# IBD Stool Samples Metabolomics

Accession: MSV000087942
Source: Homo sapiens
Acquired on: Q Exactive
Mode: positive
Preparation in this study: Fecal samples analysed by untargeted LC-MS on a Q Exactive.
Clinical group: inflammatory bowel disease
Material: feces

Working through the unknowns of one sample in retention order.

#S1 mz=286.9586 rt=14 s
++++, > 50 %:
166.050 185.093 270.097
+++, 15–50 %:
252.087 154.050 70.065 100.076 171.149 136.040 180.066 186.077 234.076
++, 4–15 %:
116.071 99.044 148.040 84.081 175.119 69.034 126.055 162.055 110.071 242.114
Reads as inorganic or metal-containing ion. This scan alone may not settle the call. (p = 0.78)

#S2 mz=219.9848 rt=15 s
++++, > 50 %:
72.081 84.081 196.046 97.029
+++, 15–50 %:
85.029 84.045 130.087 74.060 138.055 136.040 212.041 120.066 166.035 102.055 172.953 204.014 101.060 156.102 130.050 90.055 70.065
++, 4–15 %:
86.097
No formula scored well. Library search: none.

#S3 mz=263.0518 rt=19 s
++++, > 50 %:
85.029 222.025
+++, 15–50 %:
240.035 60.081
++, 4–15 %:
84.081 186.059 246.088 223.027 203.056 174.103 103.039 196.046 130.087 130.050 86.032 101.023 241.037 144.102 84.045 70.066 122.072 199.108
Fragments with one fitting formula: 130.050 C5H8NO3+, 103.039 C4H7O3+, 101.023 C4H5O3+, 85.029 C4H5O2+, 60.081 C3H10N+. Ranked ion formulas (unconfirmed): C8H11N2O8+ (score 0.10, explains 62%). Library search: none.

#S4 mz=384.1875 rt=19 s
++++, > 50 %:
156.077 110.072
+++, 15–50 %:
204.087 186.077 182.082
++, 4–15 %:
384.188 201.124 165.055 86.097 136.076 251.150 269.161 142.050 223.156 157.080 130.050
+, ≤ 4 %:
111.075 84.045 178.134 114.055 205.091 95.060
Likely formula C16H25N5O6 ([M+H]+, ion C16H26N5O6+). This scan alone may not settle the call. (p = 0.78).
Fragment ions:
- 86.097 = C5H12N+
- 110.072 = C5H8N3+
- 130.050 = C5H8NO3+
- 136.076 = C8H10NO+
- 142.050 = C6H8NO3+
- 156.077 = C6H10N3O2+
- 165.055 = C9H9O3+
- 182.082 = C9H12NO3+
- 186.077 = C8H12NO4+
- 201.124 = C9H17N2O3+
- 204.087 = C8H14NO5+
- 223.156 = C11H19N4O+
- 269.161 = C12H21N4O3+
- 384.188 = C16H26N5O6+ (precursor)
Possible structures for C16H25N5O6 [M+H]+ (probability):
- CC(C)CC(NC(=O)C(N)Cc1cnc[nH]1)C(=O)NC(CC(=O)O)C(=O)O (8%)
- CCC(C)C(NC(=O)C(N)Cc1cnc[nH]1)C(=O)NC(CC(=O)O)C(=O)O (4%)
- other (88%)

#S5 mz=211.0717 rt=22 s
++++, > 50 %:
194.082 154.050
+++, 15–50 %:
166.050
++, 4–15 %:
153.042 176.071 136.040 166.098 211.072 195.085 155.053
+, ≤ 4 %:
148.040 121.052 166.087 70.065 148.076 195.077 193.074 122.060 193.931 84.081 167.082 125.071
Likely formula C9H10N2O4 ([M+H]+, ion C9H11N2O4+). (p = 0.93).
Fragment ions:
- 136.040 = C7H6NO2+
- 153.042 = C7H7NO3+•
- 154.050 = C7H8NO3+
- 166.050 = C8H8NO3+
- 211.072 = C9H11N2O4+ (precursor)
Possible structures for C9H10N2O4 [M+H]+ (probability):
- 3-[(2-aminoacetyl)amino]-4-hydroxybenzoic acid, NCC(=O)Nc1cc(C(=O)O)ccc1O (8%)
- 5-[(2-aminoacetyl)amino]-2-hydroxybenzoic acid, NCC(=O)Nc1ccc(O)c(C(=O)O)c1 (3%)
- other (89%)

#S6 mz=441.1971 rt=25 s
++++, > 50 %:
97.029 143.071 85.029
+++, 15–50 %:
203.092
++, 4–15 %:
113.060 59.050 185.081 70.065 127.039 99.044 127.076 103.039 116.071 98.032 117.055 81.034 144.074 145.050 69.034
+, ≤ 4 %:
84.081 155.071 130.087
Fragments with one fitting formula: 143.071 C7H11O3+, 127.076 C7H11O2+, 127.039 C6H7O3+, 117.055 C5H9O3+, 116.071 C5H10NO2+, 113.060 C6H9O2+, 103.039 C4H7O3+, 99.044 C5H7O2+, 97.029 C5H5O2+, 85.029 C4H5O2+, 70.065 C4H8N+, 59.050 C3H7O+. No formula scored well. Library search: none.

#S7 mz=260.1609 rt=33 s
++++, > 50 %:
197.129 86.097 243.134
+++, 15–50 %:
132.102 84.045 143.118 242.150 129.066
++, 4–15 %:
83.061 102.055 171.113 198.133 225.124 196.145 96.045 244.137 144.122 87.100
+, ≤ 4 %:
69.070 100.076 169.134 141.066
[M+H]+ of C11H21N3O4; a weak lead is Gln-Leu, CC(C)CC(NC(=O)C(N)CCC(N)=O)C(=O)O or something close to it. Class: Carboxylic acids and derivatives. (p = 0.52).
Fragment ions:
- 83.061 = C4H7N2+
- 84.045 = C4H6NO+
- 86.097 = C5H12N+
- 96.045 = C5H6NO+
- 102.055 = C4H8NO2+
- 129.066 = C5H9N2O2+
- 132.102 = C6H14NO2+
- 143.118 = C7H15N2O+
- 171.113 = C8H15N2O2+
- 196.145 = C10H18N3O+
- 197.129 = C10H17N2O2+
- 225.124 = C11H17N2O3+
- 242.150 = C11H20N3O3+
- 243.134 = C11H19N2O4+
Possible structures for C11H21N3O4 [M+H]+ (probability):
- Gln-Leu, CC(C)CC(NC(=O)C(N)CCC(N)=O)C(=O)O (52%)
- Gln-Ile, CCC(C)C(NC(=O)C(N)CCC(N)=O)C(=O)O (5%)
- other (43%)

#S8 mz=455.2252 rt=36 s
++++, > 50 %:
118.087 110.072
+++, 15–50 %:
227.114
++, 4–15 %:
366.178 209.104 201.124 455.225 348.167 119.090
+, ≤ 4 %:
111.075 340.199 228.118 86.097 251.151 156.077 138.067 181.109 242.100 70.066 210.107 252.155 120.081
Ion formula probably C19H31N6O7+. Class: Polypeptides. (p = 0.55).
Fragment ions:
- 110.072 = C5H8N3+
- 118.087 = C5H12NO2+
- 201.124 = C9H17N2O3+
- 209.104 = C9H13N4O2+
- 227.114 = C9H15N4O3+
- 348.167 = C16H22N5O4+
- 366.178 = C16H24N5O5+
- 455.225 = C19H31N6O7+ (precursor)

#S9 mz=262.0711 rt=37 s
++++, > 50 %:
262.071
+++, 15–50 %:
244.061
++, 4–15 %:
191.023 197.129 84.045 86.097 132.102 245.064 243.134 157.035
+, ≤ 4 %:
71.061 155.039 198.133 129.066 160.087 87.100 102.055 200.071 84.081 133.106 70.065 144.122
Ion formula probably C13H12NO5+. (p = 0.84).
Fragment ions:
- 84.045 = C4H6NO+
- 191.023 = C9H5NO4+•
- 244.061 = C13H10NO4+
- 262.071 = C13H12NO5+ (precursor)
Possible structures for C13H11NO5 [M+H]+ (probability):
- Oxolinic acid, CCn1cc(C(=O)O)c(=O)c2cc3c(cc21)OCO3 (36%)
- other (64%)

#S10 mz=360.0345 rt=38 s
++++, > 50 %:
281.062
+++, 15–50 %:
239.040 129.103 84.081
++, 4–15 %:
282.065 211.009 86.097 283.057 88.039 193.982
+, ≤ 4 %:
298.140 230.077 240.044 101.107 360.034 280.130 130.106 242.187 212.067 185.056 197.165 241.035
[M+Na]+ of C8H15N7O2S3, probably famotidine, NC(N)=Nc1nc(CSCCC(N)=NS(N)(=O)=O)cs1. Class: Azoles. (p = 0.78).
Fragment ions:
- 88.039 = C3H6NO2+
- 193.982 = C5H5N3NaS2+
- 211.009 = C5H8N4NaS2+
- 239.040 = C7H12N4NaS2+
- 281.062 = C8H14N6NaS2+
- 360.034 = C8H15N7NaO2S3+ (precursor)
Possible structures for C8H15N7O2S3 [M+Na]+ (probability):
- famotidine, NC(N)=Nc1nc(CSCCC(N)=NS(N)(=O)=O)cs1 (78%)
- other (22%)

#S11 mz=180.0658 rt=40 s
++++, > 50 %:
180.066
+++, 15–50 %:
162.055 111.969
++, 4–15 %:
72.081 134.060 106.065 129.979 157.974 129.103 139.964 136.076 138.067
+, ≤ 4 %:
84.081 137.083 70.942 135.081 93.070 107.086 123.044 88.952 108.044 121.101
The ion is C9H10NO3+. May be an in-source fragment.

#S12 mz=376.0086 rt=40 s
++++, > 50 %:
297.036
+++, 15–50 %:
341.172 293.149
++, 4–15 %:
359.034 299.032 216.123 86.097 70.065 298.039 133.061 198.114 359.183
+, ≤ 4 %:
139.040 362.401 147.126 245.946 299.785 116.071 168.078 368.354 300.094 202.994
[M+K]+ of C8H15N7O2S3, probably famotidine, NC(N)=Nc1nc(CSCCC(N)=NS(N)(=O)=O)cs1. Class: Azoles. This ion alone may not settle the call. (p = 0.86).
Fragment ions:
- 70.065 = C4H8N+
- 297.036 = C8H14KN6S2+

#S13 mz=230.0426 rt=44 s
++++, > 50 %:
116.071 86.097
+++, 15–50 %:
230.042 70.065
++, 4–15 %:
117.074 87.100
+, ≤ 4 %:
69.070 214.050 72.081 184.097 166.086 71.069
The ion is C10H9NNaO4+. This ion alone may not settle the call. Much of the strong signal is not assigned to this ion.

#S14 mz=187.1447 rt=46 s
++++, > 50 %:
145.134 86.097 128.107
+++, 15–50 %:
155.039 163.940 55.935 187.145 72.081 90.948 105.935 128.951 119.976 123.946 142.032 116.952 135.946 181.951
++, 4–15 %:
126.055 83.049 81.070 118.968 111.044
N-(5-acetamidopentyl)acetamide, CC(=O)NCCCCCNC(C)=O; C9H18N2O2, [M+H]+. No standard was run. Much of the strong signal is not assigned to this ion.

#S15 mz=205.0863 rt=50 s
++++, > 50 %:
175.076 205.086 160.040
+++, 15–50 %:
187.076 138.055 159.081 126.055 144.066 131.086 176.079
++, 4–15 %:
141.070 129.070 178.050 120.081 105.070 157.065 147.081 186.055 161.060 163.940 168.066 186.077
Precursor loses H2O to 187.076, CH2O to 175.076, CH2O2 to 159.081, C2H2O3 to 131.086. Fragments with one fitting formula: 141.070 C11H9+, 138.055 C7H8NO2+, 131.086 C10H11+, 129.070 C10H9+, 105.070 C8H9+. No formula scored well. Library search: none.

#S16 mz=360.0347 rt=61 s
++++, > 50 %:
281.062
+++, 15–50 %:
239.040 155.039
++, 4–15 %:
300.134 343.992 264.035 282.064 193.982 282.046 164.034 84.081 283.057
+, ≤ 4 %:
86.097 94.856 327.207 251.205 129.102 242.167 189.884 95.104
[M+Na]+ of C8H15N7O2S3, probably famotidine, NC(N)=Nc1nc(CSCCC(N)=NS(N)(=O)=O)cs1. Class: Azoles. (p = 0.77).
Fragment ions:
- 155.039 = C5H7N4S+ (piece *Cc1csc(N=C(N)N)n1)
- 193.982 = C5H5N3NaS2+
- 239.040 = C7H12N4NaS2+
- 264.035 = C8H11N5NaS2+
- 281.062 = C8H14N6NaS2+
- 282.046 = C8H13N5NaOS2+
Possible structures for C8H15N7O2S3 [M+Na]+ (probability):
- famotidine, NC(N)=Nc1nc(CSCCC(N)=NS(N)(=O)=O)cs1 (77%)
- other (23%)

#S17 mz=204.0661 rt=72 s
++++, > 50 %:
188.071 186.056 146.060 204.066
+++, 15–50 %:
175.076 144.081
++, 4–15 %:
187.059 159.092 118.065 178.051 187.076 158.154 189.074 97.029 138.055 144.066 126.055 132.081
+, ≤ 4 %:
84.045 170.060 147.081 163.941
Ion formula probably C11H10NO3+. This spectrum alone may not be enough to confirm it. (p = 0.82).
Fragment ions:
- 97.029 = C5H5O2+
- 118.065 = C8H8N+
- 132.081 = C9H10N+
- 138.055 = C7H8NO2+
- 146.060 = C9H8NO+
- 178.051 = C9H8NO3+
- 186.056 = C11H8NO2+
- 204.066 = C11H10NO3+ (precursor)
Possible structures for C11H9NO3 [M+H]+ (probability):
- Indole-3-pyrubate, O=C(O)C(=O)Cc1c[nH]c2ccccc12 (15%)
- 1H-indol-3-ylmethyl 2-oxoacetate, O=CC(=O)OCc1c[nH]c2ccccc12 (8%)
- other (77%)

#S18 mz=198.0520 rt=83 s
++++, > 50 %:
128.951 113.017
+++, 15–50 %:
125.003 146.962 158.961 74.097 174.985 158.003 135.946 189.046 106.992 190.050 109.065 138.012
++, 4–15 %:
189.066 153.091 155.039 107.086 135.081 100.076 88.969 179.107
Precursor loses H3PO4 to 100.076. Fragments with one fitting formula: 100.076 C5H10NO+, 74.097 C4H12N+. No formula scored well. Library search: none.

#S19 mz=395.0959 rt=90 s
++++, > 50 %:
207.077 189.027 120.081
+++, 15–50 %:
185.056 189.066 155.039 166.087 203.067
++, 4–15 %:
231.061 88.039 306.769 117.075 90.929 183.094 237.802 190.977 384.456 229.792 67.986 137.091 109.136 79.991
Fragments with one fitting formula: 120.081 C8H10N+, 88.039 C3H6NO2+. No formula scored well. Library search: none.

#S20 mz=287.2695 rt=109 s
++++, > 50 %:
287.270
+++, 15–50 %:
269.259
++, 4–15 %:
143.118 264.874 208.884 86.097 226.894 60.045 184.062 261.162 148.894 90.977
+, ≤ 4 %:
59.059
Ion formula probably C16H35N2O2+.

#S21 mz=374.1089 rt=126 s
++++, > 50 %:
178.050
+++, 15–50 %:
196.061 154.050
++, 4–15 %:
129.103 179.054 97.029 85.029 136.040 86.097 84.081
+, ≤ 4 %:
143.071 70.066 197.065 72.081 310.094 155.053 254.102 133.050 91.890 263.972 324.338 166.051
The ion is C15H20NO10+. This scan alone may not settle the call. (p = 0.92).
Fragment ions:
- 85.029 = C4H5O2+
- 97.029 = C5H5O2+
- 154.050 = C7H8NO3+
- 178.050 = C9H8NO3+
- 196.061 = C9H10NO4+

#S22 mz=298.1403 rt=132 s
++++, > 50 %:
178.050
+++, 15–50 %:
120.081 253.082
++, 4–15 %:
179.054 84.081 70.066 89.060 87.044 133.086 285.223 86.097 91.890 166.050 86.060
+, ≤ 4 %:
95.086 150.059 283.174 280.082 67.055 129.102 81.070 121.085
Ion formula probably C13H20N3O5+. (p = 0.55).
Fragment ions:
- 70.066 = C4H8N+
- 84.081 = C5H10N+
- 86.060 = C4H8NO+
- 86.097 = C5H12N+
- 87.044 = C4H7O2+
- 89.060 = C4H9O2+
- 120.081 = C8H10N+
- 133.086 = C6H13O3+
- 166.050 = C8H8NO3+
- 178.050 = C9H8NO3+
- 253.082 = C11H13N2O5+
